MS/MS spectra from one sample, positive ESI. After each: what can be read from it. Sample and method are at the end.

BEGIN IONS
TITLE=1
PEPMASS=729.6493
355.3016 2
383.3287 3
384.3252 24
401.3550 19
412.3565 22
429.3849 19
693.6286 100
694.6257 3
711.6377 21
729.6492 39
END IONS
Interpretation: Ion C46H85N2O4+, likely [M+H]+ of C46H84N2O4; structure open. It comes off at 9.5 min.
Peak assignments: 384.3252 C26H42NO+; 401.3550 C26H45N2O+; 412.3565 C28H46NO+; 429.3849 C28H49N2O+; 693.6286 C46H81N2O2+; 711.6377 C46H83N2O3+; 729.6492 C46H85N2O4+ (precursor)

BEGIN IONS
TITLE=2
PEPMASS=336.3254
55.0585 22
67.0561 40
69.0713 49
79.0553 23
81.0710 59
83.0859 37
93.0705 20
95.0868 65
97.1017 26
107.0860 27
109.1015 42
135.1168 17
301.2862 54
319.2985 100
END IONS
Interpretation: A weak lead: FA 22:2 amide, C22H41NO, [M+H]+. It comes off at 9.4 min.
Peak assignments: 79.0553 C6H7+; 81.0710 C6H9+; 83.0859 C6H11+; 93.0705 C7H9+; 95.0868 C7H11+; 97.1017 C7H13+; 107.0860 C8H11+; 109.1015 C8H13+; 135.1168 C10H15+; 319.2985 C22H39O+

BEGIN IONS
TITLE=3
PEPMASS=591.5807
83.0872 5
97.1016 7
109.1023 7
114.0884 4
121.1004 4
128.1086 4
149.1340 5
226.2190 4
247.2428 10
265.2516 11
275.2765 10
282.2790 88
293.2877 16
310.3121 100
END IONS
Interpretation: Ion formula probably C38H75N2O2+. It comes off at 9.4 min.
Peak assignments: 97.1016 C7H13+; 109.1023 C8H13+; 121.1004 C9H13+; 247.2428 C18H31+; 265.2516 C18H33O+; 282.2790 C18H36NO+; 310.3121 C20H40NO+

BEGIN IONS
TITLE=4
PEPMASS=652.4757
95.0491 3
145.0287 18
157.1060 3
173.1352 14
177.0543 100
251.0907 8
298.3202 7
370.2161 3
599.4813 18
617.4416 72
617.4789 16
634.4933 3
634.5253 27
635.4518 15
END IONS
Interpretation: [M+NH4]+ of C37H62O8; a weak lead is COc1cc(C=CC(=O)OCCCCCCCCCCCCCCCCCCCCCCCC(=O)OCC(O)CO)ccc1O or something close to it. Likely class: Cinnamic acids and derivatives. It comes off at 9.6 min.
Peak assignments: 145.0287 C9H5O2+; 177.0543 C10H9O3+; 251.0907 C13H15O5+; 617.4416 C37H61O7+; 635.4518 C37H63O8+
Possible structures for C37H62O8 [M+NH4]+ (probability): COc1cc(C=CC(=O)OCCCCCCCCCCCCCCCCCCCCCCCC(=O)OCC(O)CO)ccc1O, p=0.23; COc1cc(C=CC(=O)OCC(O)COC(=O)CCCCCCCCCCCCCCCCCCCCCCCO)ccc1O (in silico), p=0.07; other, p=0.70

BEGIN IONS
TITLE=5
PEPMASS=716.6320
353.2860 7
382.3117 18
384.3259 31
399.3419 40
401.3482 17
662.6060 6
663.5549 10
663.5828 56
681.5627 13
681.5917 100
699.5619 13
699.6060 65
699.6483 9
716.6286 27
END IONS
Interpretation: Mass differences fit NH3 to 699.6060, H2O + NH3 to 681.5917. Candidate ion formulas, none certain: C42H87NO5P+ (75% of fragment height). It comes off at 9.6 min.

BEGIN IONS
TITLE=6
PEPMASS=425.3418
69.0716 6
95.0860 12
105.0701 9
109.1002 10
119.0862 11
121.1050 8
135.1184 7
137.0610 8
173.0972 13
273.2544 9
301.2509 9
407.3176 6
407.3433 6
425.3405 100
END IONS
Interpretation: Ion formula probably C29H45O2+. It comes off at 9.5 min.
Peak assignments: 95.0860 C7H11+; 105.0701 C8H9+; 109.1002 C8H13+; 119.0862 C9H11+; 137.0610 C8H9O2+; 173.0972 C12H13O+; 301.2509 C21H33O+; 425.3405 C29H45O2+ (precursor)

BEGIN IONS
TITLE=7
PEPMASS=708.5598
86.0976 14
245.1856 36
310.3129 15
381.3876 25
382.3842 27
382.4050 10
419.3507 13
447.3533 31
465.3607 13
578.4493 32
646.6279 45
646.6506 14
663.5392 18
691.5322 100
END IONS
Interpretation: Mass differences fit NH3 to 691.5322, CH3NO to 663.5392. Small ions: 86.0976 C5H12N+. It comes off at 9.4 min.

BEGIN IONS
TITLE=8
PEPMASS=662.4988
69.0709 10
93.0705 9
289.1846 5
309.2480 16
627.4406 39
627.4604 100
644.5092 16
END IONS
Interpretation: Ion formula probably C37H69NNaO7+. Another ion of the same compound would help confirm this. It comes off at 9.5 min.
Peak assignments: 69.0709 C5H9+; 93.0705 C7H9+

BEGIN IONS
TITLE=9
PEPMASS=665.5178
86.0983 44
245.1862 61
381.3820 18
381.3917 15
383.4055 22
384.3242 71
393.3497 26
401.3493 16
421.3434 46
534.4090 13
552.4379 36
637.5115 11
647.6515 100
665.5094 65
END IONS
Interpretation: No annotation. It comes off at 9.4 min.

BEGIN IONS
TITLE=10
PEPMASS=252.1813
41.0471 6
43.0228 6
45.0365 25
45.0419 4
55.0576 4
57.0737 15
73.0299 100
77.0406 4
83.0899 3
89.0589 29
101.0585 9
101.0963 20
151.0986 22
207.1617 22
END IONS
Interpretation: Composition C11H26NO5+; not identified further. Another ion of the same compound would help confirm this. Much of the strong signal is not assigned to this ion. It comes off at 9.5 min.

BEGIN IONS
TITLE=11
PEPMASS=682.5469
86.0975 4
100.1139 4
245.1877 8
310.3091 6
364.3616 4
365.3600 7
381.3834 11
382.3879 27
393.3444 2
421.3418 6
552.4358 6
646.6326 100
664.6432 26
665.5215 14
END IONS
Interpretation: Ion formula probably C37H72N5O6+. Another ion of the same compound would help confirm this. Much of the strong signal is not assigned to this ion. It comes off at 9.4 min.

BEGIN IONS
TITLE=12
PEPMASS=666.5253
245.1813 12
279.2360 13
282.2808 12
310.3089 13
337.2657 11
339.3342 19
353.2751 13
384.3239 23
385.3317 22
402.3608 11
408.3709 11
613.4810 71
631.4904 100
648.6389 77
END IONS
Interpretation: Ion formula probably C39H72NO7+. This scan alone may not settle the call. It comes off at 9.5 min.
Peak assignments: 282.2808 C18H36NO+; 310.3089 C20H40NO+; 385.3317 C23H45O4+; 402.3608 C23H48NO4+; 613.4810 C39H65O5+; 631.4904 C39H67O6+
Possible structures for C39H68O7 [M+NH4]+ (probability): Uvaricin, CCCCCCCCCCC(OC(C)=O)C1CCC(C2CCC(C(O)CCCCCCCCCCCCC3=CC(C)OC3=O)O2)O1, p=0.30; other, p=0.70

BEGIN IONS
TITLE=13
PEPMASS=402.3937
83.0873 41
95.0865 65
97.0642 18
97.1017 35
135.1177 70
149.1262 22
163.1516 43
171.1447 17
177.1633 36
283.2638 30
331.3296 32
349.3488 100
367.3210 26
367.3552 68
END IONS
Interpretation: Ion formula probably C24H52NO3+. It comes off at 9.5 min.
Peak assignments: 95.0865 C7H11+; 97.0642 C6H9O+; 97.1017 C7H13+; 135.1177 C10H15+; 177.1633 C13H21+; 349.3488 C24H45O+; 367.3552 C24H47O2+
Possible structures for C24H48O3 [M+NH4]+ (probability): hexyl 12-hydroxyoctadecanoate, CCCCCCOC(=O)CCCCCCCCCCC(O)CCCCCC, p=0.11; 22-hydroxytetracosanoic acid, CCC(O)CCCCCCCCCCCCCCCCCCCCC(=O)O, p=0.04; 5-hydroxytetracosanoic acid, CCCCCCCCCCCCCCCCCCCC(O)CCCC(=O)O, p=0.03; other, p=0.82

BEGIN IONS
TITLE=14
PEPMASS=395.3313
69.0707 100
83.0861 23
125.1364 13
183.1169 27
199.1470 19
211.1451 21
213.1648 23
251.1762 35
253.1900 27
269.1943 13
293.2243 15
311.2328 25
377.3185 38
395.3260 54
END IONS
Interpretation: Ion C28H43O+, likely [M+H]+ of C28H42O; structure open. Likely class: Steroids and steroid derivatives. It comes off at 9.5 min.
Peak assignments: 69.0707 C5H9+; 83.0861 C6H11+; 183.1169 C14H15+; 199.1470 C15H19+; 213.1648 C16H21+; 293.2243 C22H29+; 377.3185 C28H41+
Possible structures (probability): CC(C)C(C)C=CC(C)C1CC=C2C3=C(CCC21C)C1(C)CCC(O)CC1=CC3 as [M+H]+, p=0.34; Cerevisterol, CC(C)C(C)C=CC(C)C1CCC2C3=CC(O)C4(O)CC(O)CCC4(C)C3CCC21C as [M+H-2H2O]+, p=0.14; other, p=0.52

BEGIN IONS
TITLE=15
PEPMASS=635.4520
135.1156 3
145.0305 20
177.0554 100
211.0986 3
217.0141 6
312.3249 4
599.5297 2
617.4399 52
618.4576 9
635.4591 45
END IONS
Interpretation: [M+H]+ of C37H62O8; a weak lead is COc1cc(C=CC(=O)OCCCCCCCCCCCCCCCCCCCCCCCC(=O)OCC(O)CO)ccc1O or something close to it. Likely class: Cinnamic acids and derivatives. It comes off at 9.6 min.
Peak assignments: 177.0554 C10H9O3+; 617.4399 C37H61O7+; 635.4591 C37H63O8+ (precursor)
Possible structures for C37H62O8 [M+H]+ (probability): COc1cc(C=CC(=O)OCCCCCCCCCCCCCCCCCCCCCCCC(=O)OCC(O)CO)ccc1O, p=0.36; COc1cc(C=CC(=O)OCC(O)COC(=O)CCCCCCCCCCCCCCCCCCCCCCCO)ccc1O (in silico), p=0.04; other, p=0.60

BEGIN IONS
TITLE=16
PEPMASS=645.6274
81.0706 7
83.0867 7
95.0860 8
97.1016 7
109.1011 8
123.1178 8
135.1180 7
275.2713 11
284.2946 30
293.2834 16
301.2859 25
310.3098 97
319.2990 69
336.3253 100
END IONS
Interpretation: [M+H]+ of C42H80N2O2; a weak lead is N-[6-[[(Z)-octadec-9-enoyl]amino]hexyl]octadec-9-enamide, CCCCCCCCC=CCCCCCCCC(=O)NCCCCCCNC(=O)CCCCCCCC=CCCCCCCCC or something close to it. This scan alone may not settle the call. It comes off at 9.4 min.
Peak assignments: 81.0706 C6H9+; 83.0867 C6H11+; 95.0860 C7H11+; 97.1016 C7H13+; 109.1011 C8H13+; 123.1178 C9H15+; 135.1180 C10H15+; 284.2946 C18H38NO+; 293.2834 C20H37O+; 301.2859 C17H37N2O2+; 310.3098 C20H40NO+; 319.2990 C22H39O+; 336.3253 C22H42NO+
Possible structures for C42H80N2O2 [M+H]+ (probability): N-[6-[[(Z)-octadec-9-enoyl]amino]hexyl]octadec-9-enamide, CCCCCCCCC=CCCCCCCCC(=O)NCCCCCCNC(=O)CCCCCCCC=CCCCCCCCC, p=0.61; other, p=0.39

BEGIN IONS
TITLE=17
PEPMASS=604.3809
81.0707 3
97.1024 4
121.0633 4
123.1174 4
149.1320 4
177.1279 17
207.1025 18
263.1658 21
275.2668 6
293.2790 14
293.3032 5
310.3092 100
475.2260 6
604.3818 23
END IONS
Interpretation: Ion formula probably C34H54NO8+. Likely class: Benzene and substituted derivatives. This scan alone may not settle the call. It comes off at 9.5 min.
Peak assignments: 177.1279 C12H17O+; 207.1025 C12H15O3+; 263.1658 C16H23O3+; 310.3092 C20H40NO+; 604.3818 C34H54NO8+ (precursor)

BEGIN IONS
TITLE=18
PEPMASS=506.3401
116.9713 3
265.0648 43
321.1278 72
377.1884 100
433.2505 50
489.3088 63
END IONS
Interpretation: [M+NH4]+ of C29H45O4P; best candidate, uncertain: bis(2,4-ditert-butylphenyl) methyl phosphate, COP(=O)(Oc1ccc(C(C)(C)C)cc1C(C)(C)C)Oc1ccc(C(C)(C)C)cc1C(C)(C)C. It comes off at 9.5 min.

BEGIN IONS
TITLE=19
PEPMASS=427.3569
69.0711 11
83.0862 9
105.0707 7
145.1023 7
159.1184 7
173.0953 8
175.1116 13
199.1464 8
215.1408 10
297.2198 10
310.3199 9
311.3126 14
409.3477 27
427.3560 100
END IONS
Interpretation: Ion C29H47O2+, likely [M+H]+ of C29H46O2; structure open. It comes off at 9.5 min.
Peak assignments: 69.0711 C5H9+; 83.0862 C6H11+; 105.0707 C8H9+; 145.1023 C11H13+; 173.0953 C12H13O+; 175.1116 C12H15O+; 297.2198 C21H29O+; 409.3477 C29H45O+; 427.3560 C29H47O2+ (precursor)
Possible structures for C29H46O2 [M+H]+ (probability): 7-Oxostigmasterol, CCC(C=CC(C)C1CCC2C3C(=O)C=C4CC(O)CCC4(C)C3CCC12C)C(C)C, p=0.31; CCC(C=CC(C)C1CCC2C3C=CC4(O)CC(=O)CCC4(C)C3CCC12C)C(C)C, p=0.06; Stigmast-22-ene-3,6-dione, CCC(C=CC(C)C1CCC2C3CC(=O)C4CC(=O)CCC4(C)C3CCC12C)C(C)C, p=0.05; other, p=0.58

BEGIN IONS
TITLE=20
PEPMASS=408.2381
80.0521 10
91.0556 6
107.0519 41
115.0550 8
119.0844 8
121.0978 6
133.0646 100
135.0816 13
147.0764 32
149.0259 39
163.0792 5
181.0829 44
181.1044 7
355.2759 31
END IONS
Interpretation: Ion formula probably C22H34NO6+. Another ion of the same compound would help confirm this. It comes off at 9.6 min.
Peak assignments: 115.0550 C9H7+; 119.0844 C9H11+; 133.0646 C9H9O+; 135.0816 C9H11O+

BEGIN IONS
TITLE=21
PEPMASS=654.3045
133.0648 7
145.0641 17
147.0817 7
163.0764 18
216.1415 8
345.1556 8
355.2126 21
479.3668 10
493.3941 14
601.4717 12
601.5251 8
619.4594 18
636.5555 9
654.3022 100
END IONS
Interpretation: Unknown. It comes off at 9.5 min.

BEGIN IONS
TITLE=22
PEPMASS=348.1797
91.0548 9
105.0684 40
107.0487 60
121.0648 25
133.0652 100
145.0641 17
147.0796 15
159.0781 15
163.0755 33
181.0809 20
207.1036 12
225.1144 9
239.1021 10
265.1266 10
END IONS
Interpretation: Ion C19H26NO5+, likely [M+NH4]+ of C19H22O5; structure open. It comes off at 9.6 min.
Peak assignments: 91.0548 C7H7+; 107.0487 C7H7O+; 121.0648 C8H9O+; 133.0652 C9H9O+; 145.0641 C10H9O+; 147.0796 C10H11O+; 163.0755 C10H11O2+
Possible structures for C19H22O5 [M+NH4]+ (probability): OCC(O)COc1ccc(Cc2ccc(OCC3CO3)cc2)cc1, p=0.18; OCC(O)COc1ccccc1Cc1ccccc1OCC1CO1, p=0.06; OCC(O)COc1ccccc1Cc1ccc(OCC2CO2)cc1, p=0.05; other, p=0.71

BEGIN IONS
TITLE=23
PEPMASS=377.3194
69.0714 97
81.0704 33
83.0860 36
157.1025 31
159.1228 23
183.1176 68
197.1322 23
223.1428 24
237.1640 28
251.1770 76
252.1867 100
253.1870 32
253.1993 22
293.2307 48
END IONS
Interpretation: Small ions: 159.1228 C6H15N4O+, 83.0860 C6H11+, 81.0704 C6H9+. It comes off at 9.5 min.

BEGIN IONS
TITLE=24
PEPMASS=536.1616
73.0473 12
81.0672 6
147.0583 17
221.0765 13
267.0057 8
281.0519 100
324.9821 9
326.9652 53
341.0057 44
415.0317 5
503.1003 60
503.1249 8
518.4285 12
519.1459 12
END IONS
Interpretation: Likely siloxane background ion. This scan alone may not settle the call. It comes off at 9.5 min.

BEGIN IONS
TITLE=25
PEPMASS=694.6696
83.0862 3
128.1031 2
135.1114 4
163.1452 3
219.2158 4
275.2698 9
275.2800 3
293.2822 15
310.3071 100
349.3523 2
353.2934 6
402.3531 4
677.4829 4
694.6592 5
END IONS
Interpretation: Ion formula probably C44H88NO4+. This scan alone may not settle the call. Much of the strong signal is not assigned to this ion. It comes off at 9.5 min.

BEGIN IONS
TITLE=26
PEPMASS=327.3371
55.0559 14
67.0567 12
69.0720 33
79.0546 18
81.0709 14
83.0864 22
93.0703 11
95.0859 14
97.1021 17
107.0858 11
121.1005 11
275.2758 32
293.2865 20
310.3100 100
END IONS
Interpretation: Ion C20H43N2O+, likely [M+H]+ of C20H42N2O; structure open. It comes off at 9.4 min.
Peak assignments: 79.0546 C6H7+; 81.0709 C6H9+; 83.0864 C6H11+; 93.0703 C7H9+; 95.0859 C7H11+; 97.1021 C7H13+; 107.0858 C8H11+; 121.1005 C9H13+; 310.3100 C20H40NO+

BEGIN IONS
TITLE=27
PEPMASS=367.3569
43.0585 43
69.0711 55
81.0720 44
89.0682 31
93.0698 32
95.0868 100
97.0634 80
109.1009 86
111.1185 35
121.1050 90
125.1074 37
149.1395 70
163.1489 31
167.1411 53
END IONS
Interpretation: Composition C24H47O2+; not identified further. It comes off at 9.5 min.

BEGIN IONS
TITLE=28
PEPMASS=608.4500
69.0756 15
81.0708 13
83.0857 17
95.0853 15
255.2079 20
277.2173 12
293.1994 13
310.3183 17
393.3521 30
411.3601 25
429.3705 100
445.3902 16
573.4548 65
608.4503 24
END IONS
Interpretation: Ion formula probably C35H62NO7+. This scan alone may not settle the call. It comes off at 9.5 min.
Peak assignments: 81.0708 C6H9+; 83.0857 C6H11+; 95.0853 C7H11+; 277.2173 C18H29O2+; 293.1994 C17H27NO3+•; 411.3601 C29H47O+; 429.3705 C29H49O2+; 445.3902 C26H53O5+; 608.4503 C35H62NO7+ (precursor)

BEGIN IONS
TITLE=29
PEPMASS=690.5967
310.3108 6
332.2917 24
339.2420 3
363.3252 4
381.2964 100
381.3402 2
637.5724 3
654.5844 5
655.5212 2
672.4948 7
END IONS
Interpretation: Ion formula probably C41H81NNaO5+. Another ion of the same compound would help confirm this. It comes off at 9.5 min.
Peak assignments: 310.3108 C20H40NO+; 332.2917 C20H39NNaO+; 381.2964 C21H42NaO4+

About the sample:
Source given for the study: unidentified soil organisms
Instrument: TripleTOF 5600
Material: soil
Method: positive mode, TripleTOF 5600
Title: Nitrogen deposition soil samples
Tags: untargeted soil metabolomics
Accession: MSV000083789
